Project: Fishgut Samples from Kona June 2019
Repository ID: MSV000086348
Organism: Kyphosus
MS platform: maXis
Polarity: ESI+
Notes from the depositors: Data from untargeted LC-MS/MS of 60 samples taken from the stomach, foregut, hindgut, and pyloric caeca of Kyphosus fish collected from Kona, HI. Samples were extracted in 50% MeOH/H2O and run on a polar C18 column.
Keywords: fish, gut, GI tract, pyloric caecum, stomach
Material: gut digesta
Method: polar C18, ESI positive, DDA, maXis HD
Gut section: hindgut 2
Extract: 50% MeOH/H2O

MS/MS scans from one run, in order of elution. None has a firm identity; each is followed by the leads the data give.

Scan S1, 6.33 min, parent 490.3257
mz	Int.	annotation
431.2528	999	C20H41NaO6P+ (C3H9N lost)
432.2585	323
104.1077	289	C5H14NO+
184.0726	166
487.2905	91
313.2736	74	C19H37O3+ (C4H13NNaO3P lost)
490.3256	73	C23H50NNaO6P+ precursor
164.9225	60
146.9828	59	C2H5NaO4P+
239.2372	46	C16H31O+
488.2988	42
Assignment: Tentatively the lipid LPC O-15:0 (C23H50NO6P, [M+Na]+).

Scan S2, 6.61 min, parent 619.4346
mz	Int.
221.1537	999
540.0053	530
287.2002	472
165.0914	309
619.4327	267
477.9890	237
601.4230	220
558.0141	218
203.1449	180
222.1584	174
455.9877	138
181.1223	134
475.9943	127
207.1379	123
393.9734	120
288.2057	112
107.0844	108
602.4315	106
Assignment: Likely formula C40H58O5 ([M+H]+, ion C40H59O5+).

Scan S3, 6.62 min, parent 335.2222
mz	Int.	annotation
131.0854	999	C10H11+
177.0921	861	C11H13O2+ (C9H18O2 lost)
81.0704	721	C6H9+
145.1015	683	C11H13+ (C9H18O4 lost)
159.1175	651	C12H15+ (C8H16O4 lost)
231.1388	616	C15H19O2+ (C5H12O2 lost)
105.0699	599	C8H9+
161.0967	556	C11H13O+ (C9H18O3 lost)
143.0848	536
271.2057	533	C19H27O+ (CH2O2 + H2O lost)
133.1016	527	C10H13+
159.0799	526	C11H11O+ (C9H20O3 lost)
135.0442	514	C8H7O2+
197.1332	491
215.1426	489	C15H19O+ (C5H12O3 lost)
157.1017	480	C12H13+ (C8H18O4 lost)
119.0864	480	C9H11+
95.0859	444	C7H11+
Assignment: Likely formula C20H30O4 ([M+H]+, ion C20H31O4+).

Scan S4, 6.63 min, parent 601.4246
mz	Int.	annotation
221.1543	999	C14H21O2+
165.0905	559	C10H13O2+
601.4232	307	C40H57O4+ precursor
287.2005	305	C19H27O2+
203.1438	298	C14H19O+
599.4092	230
222.1573	185
133.1012	149	C10H13+
181.1226	144	C11H17O2+
247.1704	136	C16H23O2+
121.1024	132	C9H13+
119.0863	124	C9H11+
145.0999	112
185.1343	110
157.1007	105	C12H13+
288.2077	95
207.1394	88	C13H19O2+
583.4084	75
Assignment: Tentative composition C40H57O4+.

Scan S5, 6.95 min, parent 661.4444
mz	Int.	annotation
661.4448	999	C40H62NaO6+ precursor
643.4338	22	C40H60NaO5+ (H2O lost)
659.4313	19
337.2753	18	C21H37O3+
644.4416	14	C40H61NaO5+•
221.1519	9	C12H22NaO2+
465.2704	8
155.0121	8
338.2739	7
601.3629	7
602.3717	6
583.3415	6
603.4375	5	C38H60NaO4+ (C2H2O2 lost)
Assignment: Tentative composition C40H62NaO6+. This scan alone may not settle the call.

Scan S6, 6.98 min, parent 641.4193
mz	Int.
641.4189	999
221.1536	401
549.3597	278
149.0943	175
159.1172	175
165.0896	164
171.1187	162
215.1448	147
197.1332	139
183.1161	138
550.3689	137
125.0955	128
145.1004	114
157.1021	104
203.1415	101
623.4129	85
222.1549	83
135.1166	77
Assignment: Tentative composition C42H57O5+. This scan alone may not settle the call.

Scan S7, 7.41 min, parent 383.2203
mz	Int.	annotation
383.2187	999	C22H32NaO4+ precursor
331.2649	214
323.1987	209	C20H28NaO2+ (C2H4O2 lost)
112.9999	159
303.2700	106
135.0786	95	C7H12NaO+
363.2924	88
179.1434	83	C12H19O+
123.0790	69	C6H12NaO+
324.2033	66
131.0867	63	C10H11+
129.0690	55
189.1645	54	C14H21+ (C8H11NaO4 lost)
169.0237	49
191.1439	48	C13H19O+ (C9H13NaO3 lost)
133.1026	46
Assignment: Likely formula C22H32O4 ([M+Na]+, ion C22H32NaO4+).

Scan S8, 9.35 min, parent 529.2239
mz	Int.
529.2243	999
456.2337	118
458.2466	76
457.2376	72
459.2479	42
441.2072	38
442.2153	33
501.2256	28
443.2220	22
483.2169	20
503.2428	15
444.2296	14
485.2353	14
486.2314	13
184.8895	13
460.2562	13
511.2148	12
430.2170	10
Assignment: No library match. Formula: undetermined. Losses from the precursor: CO2 to 485.2353, CH2O2 to 483.2169, C3H2O3 to 443.2220.

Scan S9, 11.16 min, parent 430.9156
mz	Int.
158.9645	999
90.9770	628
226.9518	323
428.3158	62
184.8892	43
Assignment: Probably not a sample metabolite as such: salt cluster ion, C6H6O12Na7+.
